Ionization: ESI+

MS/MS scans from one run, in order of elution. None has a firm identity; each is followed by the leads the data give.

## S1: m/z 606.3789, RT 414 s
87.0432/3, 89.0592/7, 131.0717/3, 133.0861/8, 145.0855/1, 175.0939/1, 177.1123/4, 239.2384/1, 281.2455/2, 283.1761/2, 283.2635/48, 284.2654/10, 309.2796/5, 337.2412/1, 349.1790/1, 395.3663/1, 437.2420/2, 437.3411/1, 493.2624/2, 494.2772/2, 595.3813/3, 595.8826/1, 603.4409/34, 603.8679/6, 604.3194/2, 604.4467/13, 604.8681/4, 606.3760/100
Low-mass fragments fit 133.0861 C6H13O3+, 89.0592 C4H9O2+, 87.0432 C4H7O2+. Possible markers: 133.0861 (polyethylene glycol unit), 89.0592 (polyethylene glycol unit).

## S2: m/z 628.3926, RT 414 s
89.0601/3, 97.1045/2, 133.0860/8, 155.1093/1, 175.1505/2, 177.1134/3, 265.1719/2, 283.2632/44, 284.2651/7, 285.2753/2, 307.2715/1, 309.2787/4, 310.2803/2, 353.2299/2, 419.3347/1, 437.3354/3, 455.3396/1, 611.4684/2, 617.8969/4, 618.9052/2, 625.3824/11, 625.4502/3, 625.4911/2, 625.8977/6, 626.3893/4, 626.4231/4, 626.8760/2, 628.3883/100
Low-mass fragments fit 133.0860 C6H13O3+, 89.0601 C4H9O2+. Possible markers: 133.0860 (polyethylene glycol unit).

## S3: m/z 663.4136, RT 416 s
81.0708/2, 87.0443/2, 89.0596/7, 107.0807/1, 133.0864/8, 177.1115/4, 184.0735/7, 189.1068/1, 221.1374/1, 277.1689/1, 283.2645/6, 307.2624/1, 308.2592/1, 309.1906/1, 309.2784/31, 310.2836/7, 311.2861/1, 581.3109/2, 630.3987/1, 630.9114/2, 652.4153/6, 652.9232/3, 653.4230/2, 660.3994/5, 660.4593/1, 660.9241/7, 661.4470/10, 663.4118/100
Low-mass fragments fit 133.0864 C6H13O3+, 89.0596 C4H9O2+, 87.0443 C4H7O2+. Possible markers: 133.0864 (polyethylene glycol unit), 89.0596 (polyethylene glycol unit).

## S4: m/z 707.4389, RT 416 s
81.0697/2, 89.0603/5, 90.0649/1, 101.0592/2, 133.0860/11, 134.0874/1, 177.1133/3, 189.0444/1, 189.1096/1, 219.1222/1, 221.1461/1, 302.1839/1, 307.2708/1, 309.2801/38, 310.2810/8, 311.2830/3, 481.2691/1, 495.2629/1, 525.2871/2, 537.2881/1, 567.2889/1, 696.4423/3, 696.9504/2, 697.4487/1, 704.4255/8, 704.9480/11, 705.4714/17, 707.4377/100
Low-mass fragments fit 133.0860 C6H13O3+, 89.0603 C4H9O2+, 81.0697 C6H9+. Possible markers: 133.0860 (polyethylene glycol unit).

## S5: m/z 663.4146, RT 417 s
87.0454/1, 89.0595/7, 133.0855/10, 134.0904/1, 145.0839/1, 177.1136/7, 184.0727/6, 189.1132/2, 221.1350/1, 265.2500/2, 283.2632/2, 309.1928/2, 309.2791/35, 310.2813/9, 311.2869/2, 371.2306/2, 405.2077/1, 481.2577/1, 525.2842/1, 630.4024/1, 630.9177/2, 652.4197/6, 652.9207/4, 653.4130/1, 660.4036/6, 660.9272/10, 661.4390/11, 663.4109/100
Low-mass fragments fit 133.0855 C6H13O3+, 89.0595 C4H9O2+. Possible markers: 133.0855 (polyethylene glycol unit), 89.0595 (polyethylene glycol unit).

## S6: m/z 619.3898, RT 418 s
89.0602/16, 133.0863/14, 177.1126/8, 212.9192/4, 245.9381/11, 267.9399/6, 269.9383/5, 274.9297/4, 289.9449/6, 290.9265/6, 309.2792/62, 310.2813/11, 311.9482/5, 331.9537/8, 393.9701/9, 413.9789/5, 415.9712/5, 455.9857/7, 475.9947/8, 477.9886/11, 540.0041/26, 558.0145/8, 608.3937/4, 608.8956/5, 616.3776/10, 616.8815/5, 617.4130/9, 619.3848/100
Low-mass fragments fit 133.0863 C6H13O3+, 89.0602 C4H9O2+. Possible markers: 133.0863 (polyethylene glycol unit), 89.0602 (polyethylene glycol unit).

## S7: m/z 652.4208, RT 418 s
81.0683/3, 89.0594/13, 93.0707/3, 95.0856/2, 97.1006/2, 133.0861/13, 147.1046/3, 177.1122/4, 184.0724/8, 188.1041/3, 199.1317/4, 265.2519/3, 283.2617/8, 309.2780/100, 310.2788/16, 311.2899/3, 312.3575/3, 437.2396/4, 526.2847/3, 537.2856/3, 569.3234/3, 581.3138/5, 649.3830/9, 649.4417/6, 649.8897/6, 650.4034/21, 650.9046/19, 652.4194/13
Low-mass fragments fit 133.0861 C6H13O3+, 89.0594 C4H9O2+.

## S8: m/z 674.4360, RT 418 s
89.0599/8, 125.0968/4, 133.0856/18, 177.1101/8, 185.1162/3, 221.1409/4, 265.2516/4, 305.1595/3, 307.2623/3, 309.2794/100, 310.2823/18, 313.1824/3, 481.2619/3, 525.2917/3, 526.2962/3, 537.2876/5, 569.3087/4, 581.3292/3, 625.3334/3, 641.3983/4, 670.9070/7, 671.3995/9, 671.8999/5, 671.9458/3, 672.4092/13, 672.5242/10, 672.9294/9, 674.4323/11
Low-mass fragments fit 133.0856 C6H13O3+, 89.0599 C4H9O2+. Possible markers: 133.0856 (polyethylene glycol unit).

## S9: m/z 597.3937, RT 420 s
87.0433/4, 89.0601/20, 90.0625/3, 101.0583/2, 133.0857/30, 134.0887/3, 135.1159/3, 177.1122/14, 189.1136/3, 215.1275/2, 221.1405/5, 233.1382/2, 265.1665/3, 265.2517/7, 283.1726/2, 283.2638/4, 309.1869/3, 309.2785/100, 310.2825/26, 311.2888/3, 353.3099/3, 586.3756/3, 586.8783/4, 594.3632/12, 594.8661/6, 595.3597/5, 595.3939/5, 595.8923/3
Low-mass fragments fit 133.0857 C6H13O3+, 89.0601 C4H9O2+. Possible markers: 133.0857 (polyethylene glycol unit), 89.0601 (polyethylene glycol unit).

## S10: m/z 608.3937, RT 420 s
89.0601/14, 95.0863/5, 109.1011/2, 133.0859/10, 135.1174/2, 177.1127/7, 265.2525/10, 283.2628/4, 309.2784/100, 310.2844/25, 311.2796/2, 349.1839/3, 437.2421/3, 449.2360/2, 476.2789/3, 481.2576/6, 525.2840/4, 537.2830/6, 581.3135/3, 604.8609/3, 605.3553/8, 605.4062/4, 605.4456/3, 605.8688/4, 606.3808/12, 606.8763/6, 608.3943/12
Low-mass fragments fit 133.0859 C6H13O3+, 89.0601 C4H9O2+.

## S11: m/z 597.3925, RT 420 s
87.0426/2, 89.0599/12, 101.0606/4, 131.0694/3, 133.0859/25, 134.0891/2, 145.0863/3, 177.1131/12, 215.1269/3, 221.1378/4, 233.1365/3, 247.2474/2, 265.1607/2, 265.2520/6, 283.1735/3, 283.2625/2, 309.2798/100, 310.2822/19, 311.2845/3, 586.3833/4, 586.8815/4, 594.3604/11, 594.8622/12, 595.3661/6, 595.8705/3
Low-mass fragments fit 133.0859 C6H13O3+, 89.0599 C4H9O2+. Possible markers: 133.0859 (polyethylene glycol unit).

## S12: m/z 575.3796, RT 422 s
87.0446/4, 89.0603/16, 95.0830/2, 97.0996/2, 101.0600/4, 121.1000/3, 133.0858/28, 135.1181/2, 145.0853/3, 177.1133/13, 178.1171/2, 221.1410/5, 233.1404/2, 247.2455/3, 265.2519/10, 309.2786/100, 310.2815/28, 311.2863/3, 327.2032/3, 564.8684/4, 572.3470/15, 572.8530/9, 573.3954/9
Low-mass fragments fit 133.0858 C6H13O3+, 89.0603 C4H9O2+. Possible markers: 133.0858 (polyethylene glycol unit), 89.0603 (polyethylene glycol unit).

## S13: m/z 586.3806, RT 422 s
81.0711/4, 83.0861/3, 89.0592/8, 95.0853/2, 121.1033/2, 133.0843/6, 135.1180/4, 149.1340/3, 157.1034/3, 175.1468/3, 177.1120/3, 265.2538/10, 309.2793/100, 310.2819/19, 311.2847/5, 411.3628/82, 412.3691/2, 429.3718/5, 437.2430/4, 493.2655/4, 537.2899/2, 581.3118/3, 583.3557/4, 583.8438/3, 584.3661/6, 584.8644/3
Best ion formula, uncertain: C27H56NO12+. The call may need more than this one scan.

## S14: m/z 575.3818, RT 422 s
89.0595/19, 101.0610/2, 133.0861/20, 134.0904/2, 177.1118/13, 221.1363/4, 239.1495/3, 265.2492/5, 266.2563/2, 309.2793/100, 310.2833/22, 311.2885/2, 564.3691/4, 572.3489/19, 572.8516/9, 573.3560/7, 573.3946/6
Low-mass fragments fit 133.0861 C6H13O3+, 89.0595 C4H9O2+. Possible markers: 133.0861 (polyethylene glycol unit), 89.0595 (polyethylene glycol unit).

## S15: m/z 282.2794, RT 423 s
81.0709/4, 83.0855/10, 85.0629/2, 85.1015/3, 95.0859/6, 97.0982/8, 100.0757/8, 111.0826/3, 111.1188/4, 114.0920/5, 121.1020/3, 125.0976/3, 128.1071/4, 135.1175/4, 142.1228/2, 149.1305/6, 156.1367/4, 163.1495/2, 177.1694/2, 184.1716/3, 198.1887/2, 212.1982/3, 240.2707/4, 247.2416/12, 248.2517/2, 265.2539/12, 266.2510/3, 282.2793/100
Likely formula C18H35NO ([M+H]+, ion C18H36NO+).

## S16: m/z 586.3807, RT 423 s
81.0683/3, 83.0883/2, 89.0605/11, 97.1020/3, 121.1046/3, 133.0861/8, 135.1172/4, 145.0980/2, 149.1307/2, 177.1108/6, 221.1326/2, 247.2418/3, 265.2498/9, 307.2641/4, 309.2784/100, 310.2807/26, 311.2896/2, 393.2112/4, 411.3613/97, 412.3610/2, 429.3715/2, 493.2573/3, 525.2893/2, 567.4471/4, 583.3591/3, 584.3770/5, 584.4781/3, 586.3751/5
Best ion formula, uncertain: C27H56NO12+. The call may need more than this one scan.

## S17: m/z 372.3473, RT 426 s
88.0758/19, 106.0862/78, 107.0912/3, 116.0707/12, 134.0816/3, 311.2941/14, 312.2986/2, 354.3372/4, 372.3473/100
[M+H]+ of C22H45NO3; probably N,N-bis(2-hydroxyethyl)octadecanamide, CCCCCCCCCCCCCCCCCC(=O)N(CCO)CCO or a near isomer. Likely class: Fatty Acyls. Confidence 0.76.
Candidates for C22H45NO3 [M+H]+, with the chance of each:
N,N-bis(2-hydroxyethyl)octadecanamide, CCCCCCCCCCCCCCCCCC(=O)N(CCO)CCO, p=0.76
none of these, p=0.24
Assigned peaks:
m/z 88.0758 C4H10NO+
m/z 106.0862 C4H12NO2+
m/z 116.0707 C5H10NO2+
m/z 311.2941 C20H39O2+ loss of C2H7NO
m/z 354.3372 C22H44NO2+ loss of H2O
m/z 372.3473 C22H46NO3+ precursor

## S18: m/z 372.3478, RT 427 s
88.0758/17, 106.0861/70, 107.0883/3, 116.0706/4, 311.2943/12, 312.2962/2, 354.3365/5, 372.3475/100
[M+H]+ of C22H45NO3; probably N,N-bis(2-hydroxyethyl)octadecanamide, CCCCCCCCCCCCCCCCCC(=O)N(CCO)CCO or a near isomer. Confidence 0.77.
Candidates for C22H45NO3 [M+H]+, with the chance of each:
N,N-bis(2-hydroxyethyl)octadecanamide, CCCCCCCCCCCCCCCCCC(=O)N(CCO)CCO, p=0.77
none of these, p=0.23
Assigned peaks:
m/z 88.0758 C4H10NO+
m/z 106.0861 C4H12NO2+
m/z 116.0706 C5H10NO2+
m/z 311.2943 C20H39O2+ loss of C2H7NO
m/z 354.3365 C22H44NO2+ loss of H2O
m/z 372.3475 C22H46NO3+ precursor

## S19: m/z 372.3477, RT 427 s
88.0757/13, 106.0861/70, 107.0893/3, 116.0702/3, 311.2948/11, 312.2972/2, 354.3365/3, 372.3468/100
[M+H]+ of C22H45NO3; probably N,N-bis(2-hydroxyethyl)octadecanamide, CCCCCCCCCCCCCCCCCC(=O)N(CCO)CCO or a near isomer. Confidence 0.77.
Candidates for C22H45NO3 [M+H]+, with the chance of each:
N,N-bis(2-hydroxyethyl)octadecanamide, CCCCCCCCCCCCCCCCCC(=O)N(CCO)CCO, p=0.77
none of these, p=0.23
Assigned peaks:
m/z 88.0757 C4H10NO+
m/z 106.0861 C4H12NO2+
m/z 116.0702 C5H10NO2+
m/z 311.2948 C20H39O2+ loss of C2H7NO
m/z 354.3365 C22H44NO2+ loss of H2O
m/z 372.3468 C22H46NO3+ precursor
